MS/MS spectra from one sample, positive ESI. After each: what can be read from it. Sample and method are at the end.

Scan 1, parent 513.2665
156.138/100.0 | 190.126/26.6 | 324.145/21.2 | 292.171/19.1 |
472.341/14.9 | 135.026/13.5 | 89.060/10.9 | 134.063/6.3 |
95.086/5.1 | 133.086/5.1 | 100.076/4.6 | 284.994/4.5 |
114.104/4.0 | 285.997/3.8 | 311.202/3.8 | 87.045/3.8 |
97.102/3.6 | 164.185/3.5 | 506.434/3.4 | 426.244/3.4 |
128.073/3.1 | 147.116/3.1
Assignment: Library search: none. No confident formula. By mass alone: 95.086 C7H11+, 89.060 C4H9O2+. Retention time: 7.7 min.

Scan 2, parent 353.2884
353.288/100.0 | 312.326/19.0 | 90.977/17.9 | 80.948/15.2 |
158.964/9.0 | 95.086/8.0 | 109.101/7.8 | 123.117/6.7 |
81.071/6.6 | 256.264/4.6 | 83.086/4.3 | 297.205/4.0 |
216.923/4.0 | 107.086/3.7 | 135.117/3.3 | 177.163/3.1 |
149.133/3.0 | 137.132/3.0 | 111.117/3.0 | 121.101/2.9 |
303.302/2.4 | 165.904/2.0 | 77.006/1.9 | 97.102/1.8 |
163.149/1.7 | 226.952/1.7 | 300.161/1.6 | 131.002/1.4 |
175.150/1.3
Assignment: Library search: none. No confident formula. By mass alone: 163.149 C12H19+, 149.133 C11H17+, 137.132 C10H17+, 135.117 C10H15+, 123.117 C9H15+, 121.101 C9H13+, 111.117 C8H15+, 109.101 C8H13+, 107.086 C8H11+, 97.102 C7H13+, 95.086 C7H11+, 83.086 C6H11+, 81.071 C6H9+. Retention time: 7.7 min.

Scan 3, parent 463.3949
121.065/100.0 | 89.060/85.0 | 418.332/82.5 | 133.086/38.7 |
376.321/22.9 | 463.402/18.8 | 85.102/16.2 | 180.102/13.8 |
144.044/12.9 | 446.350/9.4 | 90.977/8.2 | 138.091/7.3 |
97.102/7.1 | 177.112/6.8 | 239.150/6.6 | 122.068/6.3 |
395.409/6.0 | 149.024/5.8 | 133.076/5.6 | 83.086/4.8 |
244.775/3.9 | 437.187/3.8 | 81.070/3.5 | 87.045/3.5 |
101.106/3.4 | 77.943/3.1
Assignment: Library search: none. No confident formula. By mass alone: 97.102 C7H13+, 89.060 C4H9O2+, 85.102 C6H13+. Possible markers: 89.060 (polyethylene glycol unit). Retention time: 7.7 min.

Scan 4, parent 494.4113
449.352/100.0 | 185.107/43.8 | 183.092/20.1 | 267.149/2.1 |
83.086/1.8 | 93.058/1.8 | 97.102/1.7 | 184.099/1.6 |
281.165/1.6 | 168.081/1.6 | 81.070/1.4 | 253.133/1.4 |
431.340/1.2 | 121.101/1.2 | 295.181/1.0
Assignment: Tentative composition C32H52N3O+. Estimated probability 0.61. Retention time: 7.7 min.
Fragment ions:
- 449.352 C30H45N2O+ (loss of C2H7N)
- 185.107 C12H13N2+
- 183.092 C12H11N2+

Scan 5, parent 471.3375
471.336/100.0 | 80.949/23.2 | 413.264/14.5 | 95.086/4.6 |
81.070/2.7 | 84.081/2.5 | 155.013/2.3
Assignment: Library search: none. No confident formula. By mass alone: 95.086 C7H11+, 84.081 C5H10N+, 81.070 C6H9+. Retention time: 7.8 min.

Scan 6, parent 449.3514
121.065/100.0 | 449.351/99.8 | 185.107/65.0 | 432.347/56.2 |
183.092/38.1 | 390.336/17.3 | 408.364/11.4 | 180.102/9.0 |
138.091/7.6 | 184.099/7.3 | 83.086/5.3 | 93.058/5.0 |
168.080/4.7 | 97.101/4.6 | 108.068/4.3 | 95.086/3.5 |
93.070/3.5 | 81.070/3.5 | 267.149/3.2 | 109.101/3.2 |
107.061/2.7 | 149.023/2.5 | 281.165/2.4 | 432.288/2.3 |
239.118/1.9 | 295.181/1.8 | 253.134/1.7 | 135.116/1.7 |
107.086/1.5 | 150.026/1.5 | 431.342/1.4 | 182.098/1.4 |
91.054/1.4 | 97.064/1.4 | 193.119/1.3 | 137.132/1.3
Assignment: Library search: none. Ranked ion formulas (unconfirmed): C25H45N4O3+ 0.23. By mass alone: 83.086 C6H11+. Retention time: 7.9 min.

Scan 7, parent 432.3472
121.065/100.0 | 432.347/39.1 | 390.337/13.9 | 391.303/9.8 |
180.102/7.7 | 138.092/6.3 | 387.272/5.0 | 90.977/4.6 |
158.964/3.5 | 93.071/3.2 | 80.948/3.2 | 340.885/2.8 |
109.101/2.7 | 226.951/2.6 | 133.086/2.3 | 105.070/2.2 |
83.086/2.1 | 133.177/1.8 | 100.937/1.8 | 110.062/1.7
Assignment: Tentative composition C27H46NO3+. This ion alone may not settle the call. Estimated probability 0.67. Retention time: 7.9 min.
Fragment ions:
- 432.347 C27H46NO3+ precursor
- 390.337 C25H44NO2+ (loss of C2H2O)
- 180.102 C10H14NO2+
- 138.092 C8H12NO+
- 121.065 C8H9O+

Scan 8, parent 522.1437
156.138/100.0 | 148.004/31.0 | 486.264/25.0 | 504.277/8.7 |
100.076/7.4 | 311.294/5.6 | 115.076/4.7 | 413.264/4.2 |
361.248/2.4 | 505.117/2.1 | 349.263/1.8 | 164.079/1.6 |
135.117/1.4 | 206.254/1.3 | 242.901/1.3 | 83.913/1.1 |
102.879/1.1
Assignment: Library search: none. Ranked ion formulas (unconfirmed): C20H28NO15+ 0.25; C24H28NO10S+ 0.21. Retention time: 7.9 min.

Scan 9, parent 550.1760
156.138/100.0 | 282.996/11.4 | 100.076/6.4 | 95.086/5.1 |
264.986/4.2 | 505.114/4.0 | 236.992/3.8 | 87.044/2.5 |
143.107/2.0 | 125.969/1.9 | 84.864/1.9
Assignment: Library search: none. Ranked ion formulas (unconfirmed): C26H32NO10S+ 0.13. By mass alone: 100.076 C5H10NO+, 95.086 C7H11+. Retention time: 7.9 min.

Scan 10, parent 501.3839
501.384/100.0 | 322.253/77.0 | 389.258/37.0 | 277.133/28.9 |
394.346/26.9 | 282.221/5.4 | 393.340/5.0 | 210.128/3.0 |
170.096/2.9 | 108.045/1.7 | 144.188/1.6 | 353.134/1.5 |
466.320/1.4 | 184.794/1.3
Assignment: Tentative composition C34H49N2O+. Estimated probability 0.70. Retention time: 8.0 min.
Fragment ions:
- 501.384 C34H49N2O+ precursor
- 394.346 C28H44N+
- 389.258 C26H33N2O+
- 322.253 C23H32N+
- 282.221 C20H28N+
- 277.133 C18H17N2O+

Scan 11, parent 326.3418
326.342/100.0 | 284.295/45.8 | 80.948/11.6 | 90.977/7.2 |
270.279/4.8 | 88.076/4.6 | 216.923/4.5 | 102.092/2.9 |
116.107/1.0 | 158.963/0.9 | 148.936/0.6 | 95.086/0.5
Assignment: Likely formula C21H43NO ([M+H]+, ion C21H44NO+). Estimated probability 0.74. Retention time: 8.0 min.
Fragment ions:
- 326.342 C21H44NO+ precursor
- 284.295 C18H38NO+ (loss of C3H6)
- 270.279 C17H36NO+ (loss of C4H8)
- 102.092 C5H12NO+
- 88.076 C4H10NO+
Ranked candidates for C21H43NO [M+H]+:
- N-propyloctadecanamide, CCCCCCCCCCCCCCCCCC(=O)NCCC: 0.28
- none of these: 0.72

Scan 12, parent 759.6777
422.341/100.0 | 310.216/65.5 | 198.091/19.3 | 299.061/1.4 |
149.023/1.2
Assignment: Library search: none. Ranked ion formulas (unconfirmed): C51H87N2O2+ 0.20. Retention time: 8.0 min.

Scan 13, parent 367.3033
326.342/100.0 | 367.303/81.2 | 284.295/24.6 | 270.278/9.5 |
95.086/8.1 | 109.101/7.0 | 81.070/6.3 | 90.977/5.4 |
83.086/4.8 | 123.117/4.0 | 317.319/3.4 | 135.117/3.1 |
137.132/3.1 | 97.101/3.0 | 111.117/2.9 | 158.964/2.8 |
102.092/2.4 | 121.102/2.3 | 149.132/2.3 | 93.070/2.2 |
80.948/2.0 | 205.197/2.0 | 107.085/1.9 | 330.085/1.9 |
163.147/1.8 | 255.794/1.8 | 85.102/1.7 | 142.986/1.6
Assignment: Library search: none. No confident formula. By mass alone: 109.101 C8H13+, 95.086 C7H11+, 81.070 C6H9+. Retention time: 8.1 min.

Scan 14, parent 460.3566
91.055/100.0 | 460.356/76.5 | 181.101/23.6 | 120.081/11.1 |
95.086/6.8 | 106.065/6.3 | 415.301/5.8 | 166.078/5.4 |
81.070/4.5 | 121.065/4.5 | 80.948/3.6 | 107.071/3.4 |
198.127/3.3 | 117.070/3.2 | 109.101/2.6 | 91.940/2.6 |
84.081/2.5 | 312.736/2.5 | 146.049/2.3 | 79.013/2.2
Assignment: Likely formula C32H45NO ([M+H]+, ion C32H46NO+). Estimated probability 0.78. Retention time: 8.2 min.
Fragment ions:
- 460.356 C32H46NO+ precursor
- 415.301 C30H39O+ (loss of C2H7N)
- 181.101 C14H13+
- 121.065 C8H9O+
- 120.081 C8H10N+
- 106.065 C7H8N+
- 95.086 C7H11+
- 91.055 C7H7+
- 81.070 C6H9+

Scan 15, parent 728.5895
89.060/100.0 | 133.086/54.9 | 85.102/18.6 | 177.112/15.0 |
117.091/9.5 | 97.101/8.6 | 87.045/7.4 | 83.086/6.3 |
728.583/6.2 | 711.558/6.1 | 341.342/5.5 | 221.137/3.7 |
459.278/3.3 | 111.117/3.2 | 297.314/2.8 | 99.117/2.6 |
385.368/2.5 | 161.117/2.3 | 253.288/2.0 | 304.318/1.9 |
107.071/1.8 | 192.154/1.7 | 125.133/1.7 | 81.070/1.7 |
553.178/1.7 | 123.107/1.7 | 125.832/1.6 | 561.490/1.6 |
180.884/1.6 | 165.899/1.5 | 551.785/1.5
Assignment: Tentatively CCCCCCCCCCCCCCCCCCOCCOCCOCCOCCOCCOCCOCCOCCOCCOCCO or a related isomer (C38H78O11, [M+NH4]+). Likely class: Organooxygen compounds. Estimated probability 0.53. Retention time: 8.2 min.
Fragment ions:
- 728.583 C38H82NO11+ precursor
- 711.558 C38H79O11+ (loss of NH3)
- 341.342 C22H45O2+
- 117.091 C6H13O2+
- 97.101 C7H13+
- 87.045 C4H7O2+
- 85.102 C6H13+
- 83.086 C6H11+
Ranked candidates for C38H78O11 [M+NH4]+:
- CCCCCCCCCCCCCCCCCCOCCOCCOCCOCCOCCOCCOCCOCCOCCOCCO: 0.53
- none of these: 0.47

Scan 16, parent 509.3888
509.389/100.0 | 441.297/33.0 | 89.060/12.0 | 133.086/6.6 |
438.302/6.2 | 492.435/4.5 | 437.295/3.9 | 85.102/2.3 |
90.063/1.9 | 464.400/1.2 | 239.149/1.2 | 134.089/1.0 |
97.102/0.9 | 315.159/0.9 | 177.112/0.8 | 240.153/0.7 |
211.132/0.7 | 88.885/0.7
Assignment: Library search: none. No confident formula. By mass alone: 89.060 C4H9O2+, 85.102 C6H13+. Possible markers: 89.060 (polyethylene glycol unit). Retention time: 8.4 min.

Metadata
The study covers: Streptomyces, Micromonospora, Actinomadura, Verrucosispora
Acquired on: Q Exactive
Time: 7 days
Method: Q Exactive, C18, positive mode
Medium: medium A1
Extract: ethyl acetate
Material: bacterial culture crude extract
Strain: PTE-031
Title: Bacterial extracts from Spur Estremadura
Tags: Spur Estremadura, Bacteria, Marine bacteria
